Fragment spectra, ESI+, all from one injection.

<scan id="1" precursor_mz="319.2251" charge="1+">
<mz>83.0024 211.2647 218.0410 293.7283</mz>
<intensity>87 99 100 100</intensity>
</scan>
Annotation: Tentative composition C18H32NaO3+. Another ion of the same compound would help confirm this. Some main peaks are unassigned, so the spectrum may be mixed. Retention 43 s. CE 30.

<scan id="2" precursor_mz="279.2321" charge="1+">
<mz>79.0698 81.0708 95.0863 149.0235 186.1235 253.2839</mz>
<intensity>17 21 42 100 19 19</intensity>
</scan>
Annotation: Tentative composition C18H31O2+. A better scan would help confirm this. Some main peaks are unassigned, so the spectrum may be mixed. Retention 47 s. CE 30.

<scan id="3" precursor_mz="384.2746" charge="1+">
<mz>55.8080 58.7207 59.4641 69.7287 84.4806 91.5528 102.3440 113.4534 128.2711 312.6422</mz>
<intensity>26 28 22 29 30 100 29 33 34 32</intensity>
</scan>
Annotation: Tentative composition C21H38NO5+. A better scan would help confirm this. Some main peaks are unassigned, so the spectrum may be mixed. Retention 48 s. CE 30.

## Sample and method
Sample origin: Homo sapiens
Acquired on: Thermo Q Exactive Orbitrap
Extract: methanol
Material: whole blood
Method: reversed-phase C18, positive mode
Clinical group: healthy control
Sample: sample source: Whole blood; disease state: Healthy control
Dataset: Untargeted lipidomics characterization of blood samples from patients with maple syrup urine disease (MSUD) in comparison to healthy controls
